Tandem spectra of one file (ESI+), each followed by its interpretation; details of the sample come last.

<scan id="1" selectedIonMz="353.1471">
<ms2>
<ion mz="294.9086" intensity="7"/>
<ion mz="249.0172" intensity="7"/>
<ion mz="247.9774" intensity="7"/>
<ion mz="188.0687" intensity="100" annotation="C9H11NNaO2+ (loss of C9H11NO2)"/>
<ion mz="186.1520" intensity="7"/>
<ion mz="174.9917" intensity="6"/>
<ion mz="172.0044" intensity="6"/>
<ion mz="166.0867" intensity="50" annotation="C9H12NO2+ (loss of C9H10NNaO2)"/>
<ion mz="150.0605" intensity="9"/>
<ion mz="120.0806" intensity="16" annotation="C8H10N+"/>
</ms2>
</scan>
Ion formula probably C18H22N2NaO4+. Eluted at 1.2 min.

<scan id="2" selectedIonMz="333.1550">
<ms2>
<ion mz="316.1313" intensity="7"/>
<ion mz="217.0900" intensity="6"/>
<ion mz="188.0691" intensity="9"/>
<ion mz="167.0853" intensity="16" annotation="C13H11+ (loss of C3H10N4O4)"/>
<ion mz="166.0871" intensity="100" annotation="C9H12NO2+ (loss of C7H9N3O2)"/>
<ion mz="143.0756" intensity="6"/>
<ion mz="132.0804" intensity="6" annotation="C9H10N+"/>
<ion mz="130.0653" intensity="8" annotation="C9H8N+"/>
<ion mz="121.0818" intensity="9"/>
<ion mz="120.0807" intensity="69" annotation="C8H10N+"/>
</ms2>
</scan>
Ion formula probably C16H21N4O4+. A better scan would help confirm this. Eluted at 1.1 min.

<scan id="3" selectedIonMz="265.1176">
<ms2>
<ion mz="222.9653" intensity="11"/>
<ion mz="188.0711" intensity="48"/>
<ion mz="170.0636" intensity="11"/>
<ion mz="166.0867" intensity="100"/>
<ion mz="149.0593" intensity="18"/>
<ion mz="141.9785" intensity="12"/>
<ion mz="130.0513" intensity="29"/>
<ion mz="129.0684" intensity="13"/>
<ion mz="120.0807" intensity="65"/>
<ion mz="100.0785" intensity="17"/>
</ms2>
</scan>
Fragments with one fitting formula: 166.0867 C9H12NO2+, 120.0807 C8H10N+. Possible markers: 120.0807 (phenylalanine immonium). Ranked ion formulas (unconfirmed): C13H17N2O4+, score 0.33. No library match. Eluted at 1.3 min.

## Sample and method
Species: Homo sapiens
Mass spectrometer: maXis 4G
Preparation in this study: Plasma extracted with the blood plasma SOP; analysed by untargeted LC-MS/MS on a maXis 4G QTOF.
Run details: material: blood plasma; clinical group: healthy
Title: Nobel twin study blood plasma
